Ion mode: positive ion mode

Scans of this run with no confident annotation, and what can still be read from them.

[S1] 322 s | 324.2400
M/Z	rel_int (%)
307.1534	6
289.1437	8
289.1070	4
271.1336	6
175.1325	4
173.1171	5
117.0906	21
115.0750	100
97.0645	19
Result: Fragments with one fitting formula: 117.0906 C6H13O2+, 115.0750 C6H11O2+, 97.0645 C6H9O+. No confident formula. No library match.

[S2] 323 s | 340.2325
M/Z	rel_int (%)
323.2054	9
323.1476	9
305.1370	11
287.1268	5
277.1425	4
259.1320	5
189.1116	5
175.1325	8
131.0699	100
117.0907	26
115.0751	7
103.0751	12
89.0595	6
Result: Ion C15H34NO7+, likely [M+NH4]+ of C15H30O7; structure open.
Annotated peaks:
89.0595: C4H9O2+
103.0751: C5H11O2+
115.0751: C6H11O2+
117.0907: C6H13O2+
131.0699: C6H11O3+
175.1325: C9H19O3+
323.2054: C15H31O7+ (loss of NH3)

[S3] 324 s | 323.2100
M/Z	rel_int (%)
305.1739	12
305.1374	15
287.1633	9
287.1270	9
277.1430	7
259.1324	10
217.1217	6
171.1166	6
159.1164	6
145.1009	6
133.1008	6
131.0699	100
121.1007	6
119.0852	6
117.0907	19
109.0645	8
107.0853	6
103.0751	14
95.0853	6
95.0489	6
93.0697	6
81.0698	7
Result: Fragments with one fitting formula: 171.1166 C13H15+, 131.0699 C6H11O3+, 119.0852 C9H11+, 117.0907 C6H13O2+, 109.0645 C7H9O+, 107.0853 C8H11+, 103.0751 C5H11O2+, 95.0853 C7H11+, 95.0489 C6H7O+, 93.0697 C7H9+, 81.0698 C6H9+. No confident formula. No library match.

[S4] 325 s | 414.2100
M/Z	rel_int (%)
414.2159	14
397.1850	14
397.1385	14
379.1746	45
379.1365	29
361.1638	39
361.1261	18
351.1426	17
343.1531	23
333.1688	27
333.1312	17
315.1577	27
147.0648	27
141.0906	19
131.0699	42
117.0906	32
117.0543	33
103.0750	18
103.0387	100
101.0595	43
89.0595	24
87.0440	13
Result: Reads as metal adduct ion.

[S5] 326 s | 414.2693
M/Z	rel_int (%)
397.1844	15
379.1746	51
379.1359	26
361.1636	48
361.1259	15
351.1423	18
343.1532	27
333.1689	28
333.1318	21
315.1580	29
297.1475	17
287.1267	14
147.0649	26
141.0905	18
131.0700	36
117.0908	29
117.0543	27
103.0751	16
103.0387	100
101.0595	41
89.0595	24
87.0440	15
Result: Ion C18H40NO9+, likely [M+NH4]+ of C18H36O9; structure open.

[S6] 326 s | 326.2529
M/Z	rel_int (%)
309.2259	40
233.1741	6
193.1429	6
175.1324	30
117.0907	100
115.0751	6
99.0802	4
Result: Tentatively PPG (5), CC(O)COC(C)COC(C)COC(C)COC(C)CO or a related isomer (C15H32O6, [M+NH4]+).
Annotated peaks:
99.0802: C6H11O+
115.0751: C6H11O2+
117.0907: C6H13O2+
175.1324: C9H19O3+
193.1429: C9H21O4+
233.1741: C12H25O4+ (loss of C3H11NO2)
309.2259: C15H33O6+ (loss of NH3)
Possible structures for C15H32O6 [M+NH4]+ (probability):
0.33 PPG (5), CC(O)COC(C)COC(C)COC(C)COC(C)CO
0.22 OCCCOCCCOCCCOCCCOCCCO
0.06 CC(O)COCC(C)OCC(C)OCC(C)OCC(C)O (in silico)
0.04 CC(O)COC(C)COCC(C)OCC(C)OCC(C)O
0.03 CC(O)COCC(C)OC(C)COCC(C)OC(C)CO
0.32 something else

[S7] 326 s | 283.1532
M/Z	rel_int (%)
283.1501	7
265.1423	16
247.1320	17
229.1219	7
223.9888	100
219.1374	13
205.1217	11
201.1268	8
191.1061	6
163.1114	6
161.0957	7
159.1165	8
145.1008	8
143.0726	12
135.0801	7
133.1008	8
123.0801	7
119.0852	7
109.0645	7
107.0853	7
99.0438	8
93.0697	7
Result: Ion C15H23O5+, likely [M+H]+ of C15H22O5; structure open. Much of the strong signal is not assigned to this ion.

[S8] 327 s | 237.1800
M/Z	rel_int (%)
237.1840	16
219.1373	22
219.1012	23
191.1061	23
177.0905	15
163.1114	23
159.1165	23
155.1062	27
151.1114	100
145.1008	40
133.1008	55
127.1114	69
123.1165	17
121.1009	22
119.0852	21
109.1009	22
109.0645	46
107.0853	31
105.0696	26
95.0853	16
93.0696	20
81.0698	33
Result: Ranked ion formulas (unconfirmed): C10H25N2O4+, score 0.46. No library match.

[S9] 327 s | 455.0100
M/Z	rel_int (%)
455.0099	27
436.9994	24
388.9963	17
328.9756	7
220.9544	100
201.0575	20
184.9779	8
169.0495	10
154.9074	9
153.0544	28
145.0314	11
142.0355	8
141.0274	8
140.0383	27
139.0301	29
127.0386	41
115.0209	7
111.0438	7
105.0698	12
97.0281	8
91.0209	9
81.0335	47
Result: Precursor loses H2O to 436.9994. Fragments with one fitting formula: 169.0495 C8H9O4+, 153.0544 C8H9O3+, 127.0386 C6H7O3+, 111.0438 C6H7O2+, 105.0698 C8H9+, 97.0281 C5H5O2+, 81.0335 C5H5O+. No confident formula. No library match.

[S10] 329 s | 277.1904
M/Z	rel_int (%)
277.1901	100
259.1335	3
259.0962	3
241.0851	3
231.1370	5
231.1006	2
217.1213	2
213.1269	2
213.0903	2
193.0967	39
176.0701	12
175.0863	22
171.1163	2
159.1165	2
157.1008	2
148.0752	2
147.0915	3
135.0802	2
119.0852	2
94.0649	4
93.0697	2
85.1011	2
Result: Ion C16H25N2O2+, likely [M+H]+ of C16H24N2O2; structure open.
Annotated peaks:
85.1011: C6H13+
93.0697: C7H9+
94.0649: C6H8N+
119.0852: C9H11+
135.0802: C9H11O+
147.0915: C9H11N2+
148.0752: C9H10NO+
157.1008: C12H13+
171.1163: C13H15+
175.0863: C10H11N2O+
176.0701: C10H10NO2+
193.0967: C10H13N2O2+ (loss of C6H12)
213.1269: C15H17O+ (loss of CH8N2O)
217.1213: C14H17O2+ (loss of C2H8N2)
231.1370: C15H19O2+ (loss of CH6N2)
277.1901: C16H25N2O2+ precursor

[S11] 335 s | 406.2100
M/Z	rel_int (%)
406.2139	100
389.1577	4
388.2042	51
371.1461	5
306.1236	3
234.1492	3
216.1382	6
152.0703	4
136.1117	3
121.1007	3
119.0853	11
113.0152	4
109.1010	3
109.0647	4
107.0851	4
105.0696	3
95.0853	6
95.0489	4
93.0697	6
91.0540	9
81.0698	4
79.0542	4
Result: Fragments with one fitting formula: 152.0703 C8H10NO2+, 136.1117 C9H14N+, 119.0853 C9H11+, 109.1010 C8H13+, 109.0647 C7H9O+, 107.0851 C8H11+, 105.0696 C8H9+, 95.0853 C7H11+, 95.0489 C6H7O+, 93.0697 C7H9+, 91.0540 C7H7+, 81.0698 C6H9+, 79.0542 C6H7+. Often a marker: 91.0540 (benzyl or tropylium); isomers are possible. No confident formula. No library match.

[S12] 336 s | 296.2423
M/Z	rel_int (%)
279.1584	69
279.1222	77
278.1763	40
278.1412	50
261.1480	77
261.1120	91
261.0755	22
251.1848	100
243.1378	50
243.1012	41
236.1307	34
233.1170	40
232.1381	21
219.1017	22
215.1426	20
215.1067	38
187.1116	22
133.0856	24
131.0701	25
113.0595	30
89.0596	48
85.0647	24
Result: Ion C14H34NO5+, likely [M+NH4]+ of C14H30O5; structure open. Much of the strong signal is not assigned to this ion.

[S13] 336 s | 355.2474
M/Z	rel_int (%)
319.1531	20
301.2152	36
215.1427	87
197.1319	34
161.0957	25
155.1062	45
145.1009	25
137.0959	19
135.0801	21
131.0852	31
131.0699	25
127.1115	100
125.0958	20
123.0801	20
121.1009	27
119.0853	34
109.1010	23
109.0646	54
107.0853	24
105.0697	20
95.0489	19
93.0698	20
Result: Precursor loses 3 H2O to 301.2152. Fragments with one fitting formula: 155.1062 C9H15O2+, 137.0959 C9H13O+, 135.0801 C9H11O+, 131.0852 C10H11+, 131.0699 C6H11O3+, 127.1115 C8H15O+, 125.0958 C8H13O+, 123.0801 C8H11O+, 119.0853 C9H11+, 109.1010 C8H13+, 109.0646 C7H9O+, 107.0853 C8H11+, 105.0697 C8H9+, 95.0489 C6H7O+, 93.0698 C7H9+. No confident formula. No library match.

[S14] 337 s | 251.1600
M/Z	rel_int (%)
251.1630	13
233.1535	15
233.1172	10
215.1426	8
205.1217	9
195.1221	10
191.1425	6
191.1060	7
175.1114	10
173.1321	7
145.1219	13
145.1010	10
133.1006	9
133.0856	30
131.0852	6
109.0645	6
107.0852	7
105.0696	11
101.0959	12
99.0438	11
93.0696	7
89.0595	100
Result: Fragments with one fitting formula: 145.1219 C8H17O2+, 101.0959 C6H13O+, 99.0438 C5H7O2+, 89.0595 C4H9O2+. Often a marker: 89.0595 (polyethylene glycol unit); isomers are possible. Ranked ion formulas (unconfirmed): C10H23N2O5+, score 0.14. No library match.

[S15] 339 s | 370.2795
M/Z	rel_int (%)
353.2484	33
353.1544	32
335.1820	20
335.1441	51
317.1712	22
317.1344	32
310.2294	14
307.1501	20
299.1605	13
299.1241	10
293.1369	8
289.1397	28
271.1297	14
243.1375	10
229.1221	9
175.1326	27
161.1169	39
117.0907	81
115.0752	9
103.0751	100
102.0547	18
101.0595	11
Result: Ion C17H40NO7+, likely [M+NH4]+ of C17H36O7; structure open.
